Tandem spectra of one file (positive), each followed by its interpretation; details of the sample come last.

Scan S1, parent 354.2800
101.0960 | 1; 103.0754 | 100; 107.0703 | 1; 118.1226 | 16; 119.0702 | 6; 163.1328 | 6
Fragments with one fitting formula: 163.1328 C8H19O3+, 119.0702 C5H11O3+, 118.1226 C6H16NO+. Observed at 4587 s.

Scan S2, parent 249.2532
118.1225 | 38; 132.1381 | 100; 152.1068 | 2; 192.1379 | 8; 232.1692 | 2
Fragments with one fitting formula: 132.1381 C7H18NO+, 118.1225 C6H16NO+. Observed at 4566 s.

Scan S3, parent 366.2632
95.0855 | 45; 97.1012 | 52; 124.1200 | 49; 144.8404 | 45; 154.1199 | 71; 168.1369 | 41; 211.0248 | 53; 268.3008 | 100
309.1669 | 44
Best ion formula, uncertain: C21H36NO4+. A better scan would help confirm this. Observed at 4595 s.

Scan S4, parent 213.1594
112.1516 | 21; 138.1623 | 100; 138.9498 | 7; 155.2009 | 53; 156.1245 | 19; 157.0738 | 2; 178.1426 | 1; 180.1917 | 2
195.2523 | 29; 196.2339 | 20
Ion formula C11H21N2O2+; adduct and structure open. A better scan would help confirm this. Much of the strong signal is not assigned to this ion. Observed at 4528 s.

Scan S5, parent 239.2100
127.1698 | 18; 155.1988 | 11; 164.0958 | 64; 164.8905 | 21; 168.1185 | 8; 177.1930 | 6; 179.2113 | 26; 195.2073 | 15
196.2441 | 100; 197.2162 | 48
Ion formula C14H27N2O+; adduct and structure open. A better scan would help confirm this. Much of the strong signal is not assigned to this ion. Observed at 4592 s.

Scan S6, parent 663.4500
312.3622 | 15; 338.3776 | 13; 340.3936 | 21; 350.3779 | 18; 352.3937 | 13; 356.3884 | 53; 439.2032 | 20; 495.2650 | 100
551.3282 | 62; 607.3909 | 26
Likely Tris(2,4-di-tert-butylphenyl)phosphate, CC(C)(C)c1ccc(OP(=O)(Oc2ccc(C(C)(C)C)cc2C(C)(C)C)Oc2ccc(C(C)(C)C)cc2C(C)(C)C)c(C(C)(C)C)c1 (C42H63O4P, [M+H]+). A better scan would help confirm this. (p = 0.71). Observed at 4626 s.
Candidates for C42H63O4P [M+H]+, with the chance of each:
- Tris(2,4-di-tert-butylphenyl)phosphate, CC(C)(C)c1ccc(OP(=O)(Oc2ccc(C(C)(C)C)cc2C(C)(C)C)Oc2ccc(C(C)(C)C)cc2C(C)(C)C)c(C(C)(C)C)c1 (0.71)
- tris(3,5-ditert-butylphenyl) phosphate, CC(C)(C)c1cc(OP(=O)(Oc2cc(C(C)(C)C)cc(C(C)(C)C)c2)Oc2cc(C(C)(C)C)cc(C(C)(C)C)c2)cc(C(C)(C)C)c1 (0.04)
- something else (0.25)

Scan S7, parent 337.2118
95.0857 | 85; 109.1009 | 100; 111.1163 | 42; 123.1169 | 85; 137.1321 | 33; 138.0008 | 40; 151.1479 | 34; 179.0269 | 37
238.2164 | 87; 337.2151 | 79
Ranked ion formulas (unconfirmed): C18H29N2O4+, score 0.23. Fragments with one fitting formula: 151.1479 C11H19+, 123.1169 C9H15+, 111.1163 C8H15+, 109.1009 C8H13+, 95.0857 C7H11+. Observed at 4618 s.

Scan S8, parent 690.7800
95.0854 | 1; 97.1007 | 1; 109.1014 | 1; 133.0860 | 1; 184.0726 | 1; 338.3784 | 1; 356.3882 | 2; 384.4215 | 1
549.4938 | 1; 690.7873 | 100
Fragments with one fitting formula: 109.1014 C8H13+, 97.1007 C7H13+, 95.0854 C7H11+. Observed at 4574 s.

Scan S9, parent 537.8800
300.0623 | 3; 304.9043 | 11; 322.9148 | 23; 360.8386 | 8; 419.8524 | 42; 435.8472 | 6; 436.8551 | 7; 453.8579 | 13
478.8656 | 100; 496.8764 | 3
Reads as inorganic or metal-containing ion. (p = 0.80). Observed at 4557 s.

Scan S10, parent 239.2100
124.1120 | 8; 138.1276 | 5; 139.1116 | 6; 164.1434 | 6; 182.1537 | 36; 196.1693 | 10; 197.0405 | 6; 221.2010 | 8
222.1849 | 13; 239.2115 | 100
C14H27N2O+; most likely C14H26N2O as [M+H]+. No structure assigned. (p = 0.71). Observed at 4658 s.

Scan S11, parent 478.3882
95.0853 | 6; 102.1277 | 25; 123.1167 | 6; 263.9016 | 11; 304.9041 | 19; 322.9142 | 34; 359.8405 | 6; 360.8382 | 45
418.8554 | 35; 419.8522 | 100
Fragments with one fitting formula: 123.1167 C9H15+, 102.1277 C6H16N+, 95.0853 C7H11+. Observed at 4567 s.

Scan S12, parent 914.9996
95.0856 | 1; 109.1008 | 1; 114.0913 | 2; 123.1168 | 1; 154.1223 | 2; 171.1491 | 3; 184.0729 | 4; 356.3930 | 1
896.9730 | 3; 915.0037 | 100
Fragments with one fitting formula: 123.1168 C9H15+, 109.1008 C8H13+, 95.0856 C7H11+. Observed at 4539 s.

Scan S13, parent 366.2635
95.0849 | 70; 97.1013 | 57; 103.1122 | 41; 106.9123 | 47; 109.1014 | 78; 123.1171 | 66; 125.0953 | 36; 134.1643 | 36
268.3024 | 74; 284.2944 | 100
Assigned ions: 125.0953 C8H13O+, 123.1171 C9H15+, 109.1014 C8H13+, 103.1122 C6H15O+, 97.1013 C7H13+, 95.0849 C7H11+. Best ion formula, uncertain: C21H36NO4+. Observed at 4533 s.

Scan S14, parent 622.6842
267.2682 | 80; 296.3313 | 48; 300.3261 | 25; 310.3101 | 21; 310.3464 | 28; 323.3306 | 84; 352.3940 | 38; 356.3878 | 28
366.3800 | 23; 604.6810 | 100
Best ion formula, uncertain: C42H88NO+. A better scan would help confirm this. (p = 0.65). Observed at 4673 s.

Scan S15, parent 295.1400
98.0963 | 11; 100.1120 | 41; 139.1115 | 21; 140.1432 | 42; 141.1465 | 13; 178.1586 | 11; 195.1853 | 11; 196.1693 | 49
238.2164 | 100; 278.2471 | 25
Fragments with one fitting formula: 140.1432 C9H18N+, 100.1120 C6H14N+, 98.0963 C6H12N+. Observed at 4607 s.

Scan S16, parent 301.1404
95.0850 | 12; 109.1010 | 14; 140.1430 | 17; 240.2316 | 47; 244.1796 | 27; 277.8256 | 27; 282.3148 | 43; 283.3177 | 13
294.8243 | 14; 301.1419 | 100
Fragments with one fitting formula: 140.1430 C9H18N+, 109.1010 C8H13+, 95.0850 C7H11+. Observed at 4581 s.

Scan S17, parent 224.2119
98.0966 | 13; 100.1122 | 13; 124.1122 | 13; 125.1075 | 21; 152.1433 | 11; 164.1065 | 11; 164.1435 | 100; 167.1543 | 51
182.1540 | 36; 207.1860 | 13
Assigned ions: 167.1543 C10H19N2+, 164.1435 C11H18N+, 125.1075 C7H13N2+. C13H26N3+; most likely C13H25N3 as [M+H]+. No structure assigned. (p = 0.87). Observed at 4677 s.
Candidates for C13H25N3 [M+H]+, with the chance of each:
- CC(C)C1N2CC3(C)CN1CC(C)(C2)C3N (0.11)
- something else (0.89)

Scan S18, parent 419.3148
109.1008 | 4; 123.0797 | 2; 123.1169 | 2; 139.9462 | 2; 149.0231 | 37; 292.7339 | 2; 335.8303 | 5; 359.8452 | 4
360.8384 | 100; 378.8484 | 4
C26H43O4+; most likely C26H42O4 as [M+H]+. No structure assigned. Much of the strong signal is not assigned to this ion. Observed at 4627 s.

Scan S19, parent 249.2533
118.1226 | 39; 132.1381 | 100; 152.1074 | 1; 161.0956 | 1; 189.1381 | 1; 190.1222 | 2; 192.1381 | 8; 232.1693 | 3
Fragments with one fitting formula: 132.1381 C7H18NO+, 118.1226 C6H16NO+. Observed at 4630 s.

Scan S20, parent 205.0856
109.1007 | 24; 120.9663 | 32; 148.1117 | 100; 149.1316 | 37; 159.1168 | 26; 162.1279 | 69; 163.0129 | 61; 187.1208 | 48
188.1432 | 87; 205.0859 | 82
Best ion formula, uncertain: C12H13O3+. A better scan would help confirm this. Observed at 4629 s.

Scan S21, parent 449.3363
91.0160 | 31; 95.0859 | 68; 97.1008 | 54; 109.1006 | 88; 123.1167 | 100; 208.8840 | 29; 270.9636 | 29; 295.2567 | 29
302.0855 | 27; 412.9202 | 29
Fragments: 123.1167 C9H15+, 109.1006 C8H13+, 97.1008 C7H13+, 95.0859 C7H11+. Best ion formula, uncertain: C26H45N2O4+. (p = 0.70). Observed at 4651 s.

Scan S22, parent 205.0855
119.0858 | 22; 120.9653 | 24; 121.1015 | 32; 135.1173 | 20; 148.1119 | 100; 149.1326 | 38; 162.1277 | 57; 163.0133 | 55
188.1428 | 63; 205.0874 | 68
Ion formula C12H13O3+; adduct and structure open. A better scan would help confirm this. Observed at 4566 s.

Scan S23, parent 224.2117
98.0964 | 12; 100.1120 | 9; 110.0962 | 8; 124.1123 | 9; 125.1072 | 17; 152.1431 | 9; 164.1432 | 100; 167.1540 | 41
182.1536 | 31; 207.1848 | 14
C13H26N3+; most likely C13H25N3 as [M+H]+. No structure assigned. (p = 0.87). Observed at 4609 s.
Candidates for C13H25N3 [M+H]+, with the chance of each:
- CC(C)C1N2CC3(C)CN1CC(C)(C2)C3N (0.11)
- something else (0.89)

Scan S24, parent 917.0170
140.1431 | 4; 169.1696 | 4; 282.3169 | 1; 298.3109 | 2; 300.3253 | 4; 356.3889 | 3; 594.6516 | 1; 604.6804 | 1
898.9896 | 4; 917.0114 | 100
Fragments with one fitting formula: 169.1696 C10H21N2+, 140.1431 C9H18N+. Observed at 4515 s.

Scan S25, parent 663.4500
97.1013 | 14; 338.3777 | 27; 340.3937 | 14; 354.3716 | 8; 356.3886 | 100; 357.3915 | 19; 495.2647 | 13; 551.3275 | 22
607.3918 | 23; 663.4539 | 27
Best ion formula, uncertain: C42H64O4P+. A better scan would help confirm this. Observed at 4563 s.

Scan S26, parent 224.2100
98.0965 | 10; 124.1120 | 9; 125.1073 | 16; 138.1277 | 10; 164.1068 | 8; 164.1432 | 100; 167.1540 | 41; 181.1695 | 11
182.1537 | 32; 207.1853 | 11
Assigned ions: 207.1853 C13H23N2+, 181.1695 C11H21N2+, 167.1540 C10H19N2+, 164.1432 C11H18N+, 138.1277 C9H16N+, 125.1073 C7H13N2+. C13H26N3+; most likely C13H25N3 as [M+H]+. No structure assigned. (p = 0.87). Observed at 4550 s.
Candidates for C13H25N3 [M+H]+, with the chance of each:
- CC(C)C1N2CC3(C)CN1CC(C)(C2)C3N (0.11)
- something else (0.89)

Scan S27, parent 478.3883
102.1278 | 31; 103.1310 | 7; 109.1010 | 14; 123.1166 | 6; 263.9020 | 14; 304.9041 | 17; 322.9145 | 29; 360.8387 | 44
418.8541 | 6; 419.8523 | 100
Fragments with one fitting formula: 123.1166 C9H15+, 109.1010 C8H13+, 102.1278 C6H16N+. Observed at 4632 s.

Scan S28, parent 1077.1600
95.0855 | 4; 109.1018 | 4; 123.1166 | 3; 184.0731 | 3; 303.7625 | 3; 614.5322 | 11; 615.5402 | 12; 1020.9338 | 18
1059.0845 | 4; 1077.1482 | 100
Fragments with one fitting formula: 123.1166 C9H15+, 109.1018 C8H13+, 95.0855 C7H11+. Observed at 4510 s.

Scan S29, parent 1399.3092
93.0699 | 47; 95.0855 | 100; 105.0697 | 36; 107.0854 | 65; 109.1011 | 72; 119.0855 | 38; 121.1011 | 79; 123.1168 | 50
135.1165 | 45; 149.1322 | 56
Fragments with one fitting formula: 149.1322 C11H17+, 121.1011 C9H13+, 109.1011 C8H13+, 107.0854 C8H11+, 95.0855 C7H11+. Observed at 4582 s.

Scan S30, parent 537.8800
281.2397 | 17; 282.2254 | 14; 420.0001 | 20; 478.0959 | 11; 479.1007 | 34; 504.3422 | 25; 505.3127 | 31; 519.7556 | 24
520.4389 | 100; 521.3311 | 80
Reads as inorganic or metal-containing ion. A better scan would help confirm this. (p = 0.78). Observed at 4620 s.

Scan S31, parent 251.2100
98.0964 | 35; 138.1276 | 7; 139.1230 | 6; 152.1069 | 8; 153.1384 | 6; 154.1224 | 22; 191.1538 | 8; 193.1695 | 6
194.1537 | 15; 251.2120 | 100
Ranked ion formulas (unconfirmed): C15H27N2O+, score 0.67. The first would be C15H26N2O as [M+H]+. Fragments with one fitting formula: 153.1384 C9H17N2+, 139.1230 C8H15N2+, 138.1276 C9H16N+, 98.0964 C6H12N+. Observed at 4648 s.

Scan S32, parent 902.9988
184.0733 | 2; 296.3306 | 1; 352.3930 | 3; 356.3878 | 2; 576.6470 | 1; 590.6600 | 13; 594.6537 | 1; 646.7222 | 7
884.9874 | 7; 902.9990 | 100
Best ion formula, uncertain: C62H128NO+. (p = 0.57). Observed at 4549 s.
Candidates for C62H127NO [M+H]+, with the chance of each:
- CCCCCCCCCCCCCCCCCCCCCC[N+]([O-])(CCCCCCCCCCCCCCCCCC)CCCCCCCCCCCCCCCCCCCCCC (in silico) (0.17)
- something else (0.83)

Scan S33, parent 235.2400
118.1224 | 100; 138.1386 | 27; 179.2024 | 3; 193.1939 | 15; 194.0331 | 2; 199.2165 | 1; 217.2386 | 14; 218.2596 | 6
The ion at 118.1224 would be the monomer if this is a proton-bound dimer. Precursor loses C3H6 to 193.1939. Observed at 4615 s.

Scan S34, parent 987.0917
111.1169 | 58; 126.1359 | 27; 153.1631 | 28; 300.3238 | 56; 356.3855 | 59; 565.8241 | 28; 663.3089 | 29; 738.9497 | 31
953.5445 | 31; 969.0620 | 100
Fragments with one fitting formula: 153.1631 C11H21+, 111.1169 C8H15+. Observed at 4579 s.

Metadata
Organism or sample type: Homo sapiens
Acquired on: LTQ Orbitrap Velos
Sample: material: primary human airway epithelial cells; treatment: mock infection; method: lipidomics LC-MS/MS positive mode, HSS T3 column, LTQ Orbitrap Velos; time: 24 h
Dataset: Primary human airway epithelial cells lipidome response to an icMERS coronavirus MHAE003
